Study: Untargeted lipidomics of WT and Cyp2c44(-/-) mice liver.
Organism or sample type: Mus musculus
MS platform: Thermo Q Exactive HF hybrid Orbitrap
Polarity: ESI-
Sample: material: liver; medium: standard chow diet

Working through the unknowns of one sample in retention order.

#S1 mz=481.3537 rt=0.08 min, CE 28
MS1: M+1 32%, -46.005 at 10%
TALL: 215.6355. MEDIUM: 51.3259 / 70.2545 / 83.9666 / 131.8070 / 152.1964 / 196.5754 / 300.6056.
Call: Ion formula probably C28H49O6-. Another ion of the same compound would help confirm this. Much of the strong signal is not assigned to this ion.

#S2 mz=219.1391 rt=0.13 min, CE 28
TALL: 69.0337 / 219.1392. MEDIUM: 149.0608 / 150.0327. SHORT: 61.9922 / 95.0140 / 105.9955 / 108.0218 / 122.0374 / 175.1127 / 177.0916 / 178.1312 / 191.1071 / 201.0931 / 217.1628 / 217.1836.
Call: C14H19O2-; most likely C14H20O2 as [M-H]-. No structure assigned. The spectrum may be mixed.

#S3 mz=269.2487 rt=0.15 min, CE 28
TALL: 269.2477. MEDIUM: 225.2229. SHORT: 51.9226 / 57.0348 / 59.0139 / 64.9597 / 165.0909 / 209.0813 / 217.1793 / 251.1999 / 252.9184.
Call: Ion formula probably C17H33O2-. The spectrum may be mixed.

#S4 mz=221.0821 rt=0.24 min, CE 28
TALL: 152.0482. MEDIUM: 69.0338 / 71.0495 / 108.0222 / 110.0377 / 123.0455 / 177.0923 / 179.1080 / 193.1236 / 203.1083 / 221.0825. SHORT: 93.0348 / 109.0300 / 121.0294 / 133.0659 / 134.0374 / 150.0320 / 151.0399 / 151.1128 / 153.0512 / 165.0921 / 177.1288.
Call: C12H13O4-; most likely C12H14O4 as [M-H]-. No structure assigned. The spectrum may be mixed.
Annotated peaks: 69.0338: C4H5O- (C8H8O3 lost); 71.0495: C4H7O- (C8H6O3 lost); 93.0348: C6H5O- (C6H8O3 lost); 108.0222: C6H4O2-•; 109.0300: C6H5O2- (C6H8O2 lost); 110.0377: C6H6O2-•; 121.0294: C7H5O2- (C5H8O2 lost); 123.0455: C7H7O2- (C5H6O2 lost); 133.0659: C9H9O- (C3H4O3 lost); 151.0399: C8H7O3- (C4H6O lost); 152.0482: C8H8O3-•; 165.0921: C10H13O2- (C2O2 lost); 177.0923: C11H13O2- (CO2 lost); 221.0825: precursor

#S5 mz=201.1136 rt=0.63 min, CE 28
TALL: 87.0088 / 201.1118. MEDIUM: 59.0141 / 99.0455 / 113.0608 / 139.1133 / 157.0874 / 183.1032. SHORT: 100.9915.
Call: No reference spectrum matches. Ranked ion formulas (unconfirmed): C10H17O4- (score 0.97, explains 93%). Assuming C10H17O4-: fragments: 183.1032 C10H15O3-, 157.0874 C8H13O3-, 139.1133 C9H15O-, 113.0608 C6H9O2-, 99.0455 C5H7O2-, 87.0088 C3H3O3-, 59.0141 C2H3O2-. The spectrum may be mixed.

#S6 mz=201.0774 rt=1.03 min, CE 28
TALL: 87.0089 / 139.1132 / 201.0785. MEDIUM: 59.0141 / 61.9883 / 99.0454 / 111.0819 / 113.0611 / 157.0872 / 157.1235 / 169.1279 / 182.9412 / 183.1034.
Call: Ion formula probably C9H13O5-. This spectrum alone may not be enough to confirm it. The spectrum may be mixed.
Annotated peaks: 59.0141: C2H3O2- (C7H10O3 lost); 87.0089: C3H3O3- (C6H10O2 lost); 99.0454: C5H7O2- (C4H6O3 lost); 111.0819: C7H11O- (C2H2O4 lost); 113.0611: C6H9O2- (C3H4O3 lost); 157.0872: C8H13O3- (CO2 lost); 201.0785: precursor

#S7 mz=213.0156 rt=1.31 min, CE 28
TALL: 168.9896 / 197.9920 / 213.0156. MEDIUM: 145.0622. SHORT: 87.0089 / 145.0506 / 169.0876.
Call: Ion formula probably C7H5N2O6-. This spectrum alone may not be enough to confirm it. The spectrum may be mixed.
Annotated peaks: 87.0089: C3H3O3- (C4H2N2O3 lost); 213.0156: precursor

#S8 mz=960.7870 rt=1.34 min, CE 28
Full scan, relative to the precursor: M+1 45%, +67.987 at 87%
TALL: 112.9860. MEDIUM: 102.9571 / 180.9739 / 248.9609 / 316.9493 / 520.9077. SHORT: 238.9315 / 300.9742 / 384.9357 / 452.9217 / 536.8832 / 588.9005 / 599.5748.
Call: Reads as salt cluster ion (C14H10O24F6Na9K2-).

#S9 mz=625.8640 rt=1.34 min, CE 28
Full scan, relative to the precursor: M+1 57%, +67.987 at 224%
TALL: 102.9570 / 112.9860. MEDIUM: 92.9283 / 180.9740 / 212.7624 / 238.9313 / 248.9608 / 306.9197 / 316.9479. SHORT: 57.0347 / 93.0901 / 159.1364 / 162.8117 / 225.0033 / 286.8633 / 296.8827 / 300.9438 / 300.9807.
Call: Reads as inorganic or metal-containing ion.

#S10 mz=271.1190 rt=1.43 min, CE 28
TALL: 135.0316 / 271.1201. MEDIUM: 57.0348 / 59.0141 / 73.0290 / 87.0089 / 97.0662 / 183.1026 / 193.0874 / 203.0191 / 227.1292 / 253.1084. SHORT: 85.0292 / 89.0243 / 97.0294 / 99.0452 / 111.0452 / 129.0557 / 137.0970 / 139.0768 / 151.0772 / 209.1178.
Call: The ion is C13H19O6-. The spectrum may be mixed.
Annotated peaks: 57.0348: C3H5O-; 59.0141: C2H3O2-; 73.0290: C3H5O2- (C10H14O4 lost); 85.0292: C4H5O2- (C9H14O4 lost); 87.0089: C3H3O3- (C10H16O3 lost); 89.0243: C3H5O3- (C10H14O3 lost); 97.0294: C5H5O2- (C8H14O4 lost); 97.0662: C6H9O- (C7H10O5 lost); 99.0452: C5H7O2- (C8H12O4 lost); 111.0452: C6H7O2- (C7H12O4 lost); 129.0557: C6H9O3- (C7H10O3 lost); 137.0970: C9H13O- (C4H6O5 lost); 139.0768: C8H11O2- (C5H8O4 lost); 151.0772: C9H11O2- (C4H8O4 lost); 183.1026: C10H15O3- (C3H4O3 lost); 193.0874: C11H13O3- (C2H6O3 lost); 209.1178: C12H17O3- (CH2O3 lost); 227.1292: C12H19O4- (CO2 lost); 253.1084: C13H17O5- (H2O lost); 271.1201: precursor

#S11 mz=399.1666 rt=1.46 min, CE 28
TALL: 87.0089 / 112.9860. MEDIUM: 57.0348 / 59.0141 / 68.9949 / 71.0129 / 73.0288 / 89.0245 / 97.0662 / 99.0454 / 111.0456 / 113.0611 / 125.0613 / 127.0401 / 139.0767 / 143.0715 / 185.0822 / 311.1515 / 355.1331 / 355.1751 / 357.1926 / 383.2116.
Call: Ion formula probably C19H27O9-. The spectrum may be mixed.
Annotated peaks: 57.0348: C3H5O-; 59.0141: C2H3O2-; 73.0288: C3H5O2-; 87.0089: C3H3O3-; 89.0245: C3H5O3-; 97.0662: C6H9O-; 99.0454: C5H7O2-; 111.0456: C6H7O2-; 113.0611: C6H9O2-; 125.0613: C7H9O2-; 127.0401: C6H7O3-; 139.0767: C8H11O2-; 143.0715: C7H11O3-; 185.0822: C9H13O4-; 311.1515: C16H23O6- (C3H4O3 lost)

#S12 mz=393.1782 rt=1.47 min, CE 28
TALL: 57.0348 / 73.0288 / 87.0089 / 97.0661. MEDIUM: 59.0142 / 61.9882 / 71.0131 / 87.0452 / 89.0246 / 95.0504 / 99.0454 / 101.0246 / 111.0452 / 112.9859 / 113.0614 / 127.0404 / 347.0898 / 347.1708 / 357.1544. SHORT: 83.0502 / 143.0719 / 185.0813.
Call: Ion formula probably C17H29O10-. Another ion of the same compound would help confirm this. The spectrum may be mixed.
Annotated peaks: 57.0348: C3H5O-; 59.0142: C2H3O2-; 71.0131: C3H3O2-; 73.0288: C3H5O2-; 83.0502: C5H7O-; 87.0089: C3H3O3-; 87.0452: C4H7O2-; 89.0246: C3H5O3-; 95.0504: C6H7O-; 97.0661: C6H9O-; 99.0454: C5H7O2-; 101.0246: C4H5O3-; 111.0452: C6H7O2-; 113.0614: C6H9O2-; 127.0404: C6H7O3-; 143.0719: C7H11O3-; 185.0813: C9H13O4-; 347.1708: C16H27O8- (CH2O2 lost)

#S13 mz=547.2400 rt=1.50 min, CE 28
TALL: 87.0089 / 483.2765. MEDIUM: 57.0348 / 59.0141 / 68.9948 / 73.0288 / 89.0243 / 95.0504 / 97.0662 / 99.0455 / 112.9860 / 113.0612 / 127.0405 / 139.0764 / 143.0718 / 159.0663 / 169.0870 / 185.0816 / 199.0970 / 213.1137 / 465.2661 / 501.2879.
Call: Ion formula probably C25H39O13-. The spectrum may be mixed.
Annotated peaks: 57.0348: C3H5O-; 59.0141: C2H3O2-; 73.0288: C3H5O2-; 87.0089: C3H3O3-; 89.0243: C3H5O3-; 95.0504: C6H7O-; 97.0662: C6H9O-; 99.0455: C5H7O2-; 113.0612: C6H9O2-; 127.0405: C6H7O3-; 139.0764: C8H11O2-; 143.0718: C7H11O3-; 159.0663: C7H11O4-; 169.0870: C9H13O3-; 185.0816: C9H13O4-; 199.0970: C10H15O4-; 213.1137: C11H17O4-

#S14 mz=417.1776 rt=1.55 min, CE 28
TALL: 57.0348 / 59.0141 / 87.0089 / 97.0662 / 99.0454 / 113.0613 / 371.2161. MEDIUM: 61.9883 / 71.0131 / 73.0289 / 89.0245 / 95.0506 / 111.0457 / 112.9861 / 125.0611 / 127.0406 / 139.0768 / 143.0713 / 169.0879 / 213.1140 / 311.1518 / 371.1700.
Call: Ion formula probably C19H29O10-. The spectrum may be mixed.
Annotated peaks: 57.0348: C3H5O-; 59.0141: C2H3O2-; 71.0131: C3H3O2-; 73.0289: C3H5O2-; 87.0089: C3H3O3-; 89.0245: C3H5O3-; 95.0506: C6H7O-; 97.0662: C6H9O-; 99.0454: C5H7O2-; 111.0457: C6H7O2-; 113.0613: C6H9O2-; 125.0611: C7H9O2-; 127.0406: C6H7O3-; 139.0768: C8H11O2-; 143.0713: C7H11O3-; 169.0879: C9H13O3-; 213.1140: C11H17O4-; 311.1518: C16H23O6- (C3H6O4 lost)

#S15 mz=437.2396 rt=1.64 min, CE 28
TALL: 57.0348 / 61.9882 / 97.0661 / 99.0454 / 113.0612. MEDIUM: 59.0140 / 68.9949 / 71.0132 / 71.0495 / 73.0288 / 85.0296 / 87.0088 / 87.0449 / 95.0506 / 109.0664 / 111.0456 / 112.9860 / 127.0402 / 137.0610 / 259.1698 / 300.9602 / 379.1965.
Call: Ion formula probably C20H37O10-. Another ion of the same compound would help confirm this. The spectrum may be mixed.
Annotated peaks: 57.0348: C3H5O-; 59.0140: C2H3O2-; 71.0132: C3H3O2-; 71.0495: C4H7O-; 73.0288: C3H5O2-; 85.0296: C4H5O2-; 87.0088: C3H3O3-; 87.0449: C4H7O2-; 95.0506: C6H7O-; 97.0661: C6H9O-; 99.0454: C5H7O2-; 109.0664: C7H9O-; 111.0456: C6H7O2-; 113.0612: C6H9O2-; 127.0402: C6H7O3-; 137.0610: C8H9O2-; 259.1698: C17H23O2- (C3H14O8 lost); 379.1965: C17H31O9- (C3H6O lost)

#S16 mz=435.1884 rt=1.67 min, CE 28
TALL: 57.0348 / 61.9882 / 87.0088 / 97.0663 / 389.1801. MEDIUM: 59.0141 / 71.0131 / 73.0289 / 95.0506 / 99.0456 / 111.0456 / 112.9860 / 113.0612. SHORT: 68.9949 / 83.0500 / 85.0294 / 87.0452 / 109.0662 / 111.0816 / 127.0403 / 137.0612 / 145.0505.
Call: Ion formula probably C19H31O11-. Another ion of the same compound would help confirm this. The spectrum may be mixed.
Annotated peaks: 57.0348: C3H5O-; 59.0141: C2H3O2-; 71.0131: C3H3O2-; 73.0289: C3H5O2-; 83.0500: C5H7O-; 85.0294: C4H5O2-; 87.0088: C3H3O3-; 87.0452: C4H7O2-; 95.0506: C6H7O-; 97.0663: C6H9O-; 99.0456: C5H7O2-; 109.0662: C7H9O-; 111.0456: C6H7O2-; 111.0816: C7H11O-; 113.0612: C6H9O2-; 127.0403: C6H7O3-; 137.0612: C8H9O2-; 145.0505: C6H9O4-

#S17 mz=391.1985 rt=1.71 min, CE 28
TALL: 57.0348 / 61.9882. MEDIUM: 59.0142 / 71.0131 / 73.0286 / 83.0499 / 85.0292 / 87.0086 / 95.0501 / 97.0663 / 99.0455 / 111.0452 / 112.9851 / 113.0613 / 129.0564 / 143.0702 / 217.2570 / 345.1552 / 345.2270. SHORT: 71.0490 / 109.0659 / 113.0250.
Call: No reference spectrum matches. No confident formula. Fragments with one fitting formula: 129.0564 C6H9O3-, 113.0613 C6H9O2-, 113.0250 C5H5O3-, 111.0452 C6H7O2-, 109.0659 C7H9O-, 99.0455 C5H7O2-, 97.0663 C6H9O-, 95.0501 C6H7O-, 87.0086 C3H3O3-, 85.0292 C4H5O2-, 59.0142 C2H3O2-, 57.0348 C3H5O-. The spectrum may be mixed.

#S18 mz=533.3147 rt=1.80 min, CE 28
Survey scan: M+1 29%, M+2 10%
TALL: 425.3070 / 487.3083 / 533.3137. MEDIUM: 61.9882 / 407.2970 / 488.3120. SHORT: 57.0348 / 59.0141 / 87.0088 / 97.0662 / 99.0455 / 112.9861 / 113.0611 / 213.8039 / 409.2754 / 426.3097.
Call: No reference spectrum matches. No confident formula. Losses from the precursor: CH2O2 to 487.3083. Fragments with one fitting formula: 113.0611 C6H9O2-, 97.0662 C6H9O-, 87.0088 C3H3O3-, 59.0141 C2H3O2-, 57.0348 C3H5O-.

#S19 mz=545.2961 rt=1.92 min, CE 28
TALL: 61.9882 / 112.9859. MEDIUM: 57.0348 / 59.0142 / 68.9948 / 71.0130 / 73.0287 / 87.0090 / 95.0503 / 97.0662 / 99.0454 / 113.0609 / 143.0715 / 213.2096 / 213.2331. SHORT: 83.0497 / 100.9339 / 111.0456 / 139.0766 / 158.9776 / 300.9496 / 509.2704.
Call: Ion formula probably C27H45O11-. Another ion of the same compound would help confirm this. The spectrum may be mixed.
Annotated peaks: 57.0348: C3H5O-; 59.0142: C2H3O2-; 73.0287: C3H5O2-; 83.0497: C5H7O-; 87.0090: C3H3O3-; 95.0503: C6H7O-; 97.0662: C6H9O-; 99.0454: C5H7O2-; 111.0456: C6H7O2-; 113.0609: C6H9O2-; 139.0766: C8H11O2-; 143.0715: C7H11O3-; 158.9776: CH3O9-

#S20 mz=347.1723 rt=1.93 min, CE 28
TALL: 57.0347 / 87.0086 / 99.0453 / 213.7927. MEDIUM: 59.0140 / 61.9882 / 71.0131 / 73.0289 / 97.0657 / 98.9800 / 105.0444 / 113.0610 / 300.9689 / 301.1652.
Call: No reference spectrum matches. No confident formula. Fragments with one fitting formula: 113.0610 C6H9O2-, 99.0453 C5H7O2-, 87.0086 C3H3O3-, 59.0140 C2H3O2-, 57.0347 C3H5O-. The spectrum may be mixed.

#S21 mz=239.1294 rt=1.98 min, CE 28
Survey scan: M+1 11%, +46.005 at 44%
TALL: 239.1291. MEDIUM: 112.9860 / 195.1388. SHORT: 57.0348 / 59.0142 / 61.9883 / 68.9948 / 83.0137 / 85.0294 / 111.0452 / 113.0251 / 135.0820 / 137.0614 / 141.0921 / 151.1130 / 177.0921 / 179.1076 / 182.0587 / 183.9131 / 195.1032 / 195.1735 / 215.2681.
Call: The ion is C13H19O4-. Another ion of the same compound would help confirm this.
Annotated peaks: 57.0348: C3H5O- (C10H14O3 lost); 59.0142: C2H3O2- (C11H16O2 lost); 83.0137: C4H3O2- (C9H16O2 lost); 85.0294: C4H5O2- (C9H14O2 lost); 111.0452: C6H7O2- (C7H12O2 lost); 113.0251: C5H5O3- (C8H14O lost); 135.0820: C9H11O- (C4H8O3 lost); 137.0614: C8H9O2- (C5H10O2 lost); 141.0921: C8H13O2- (C5H6O2 lost); 151.1130: C10H15O- (C3H4O3 lost); 177.0921: C11H13O2- (C2H6O2 lost); 179.1076: C11H15O2- (C2H4O2 lost); 182.0587: C9H10O4-•; 195.1032: C11H15O3- (C2H4O lost); 195.1388: C12H19O2- (CO2 lost); 239.1291: precursor

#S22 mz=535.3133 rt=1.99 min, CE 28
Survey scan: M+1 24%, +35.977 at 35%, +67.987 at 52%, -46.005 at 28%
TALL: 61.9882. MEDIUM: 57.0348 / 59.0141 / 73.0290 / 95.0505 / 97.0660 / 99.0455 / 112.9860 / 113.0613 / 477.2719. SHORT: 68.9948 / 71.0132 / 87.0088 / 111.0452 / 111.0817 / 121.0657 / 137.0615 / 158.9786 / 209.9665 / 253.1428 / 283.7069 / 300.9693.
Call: Ion formula probably C26H47O11-.
Annotated peaks: 57.0348: C3H5O-; 59.0141: C2H3O2-; 71.0132: C3H3O2-; 73.0290: C3H5O2-; 87.0088: C3H3O3-; 95.0505: C6H7O-; 97.0660: C6H9O-; 99.0455: C5H7O2-; 111.0452: C6H7O2-; 111.0817: C7H11O-; 113.0613: C6H9O2-; 121.0657: C8H9O-; 137.0615: C8H9O2-; 158.9786: CH3O9-; 477.2719: C23H41O10- (C3H6O lost)
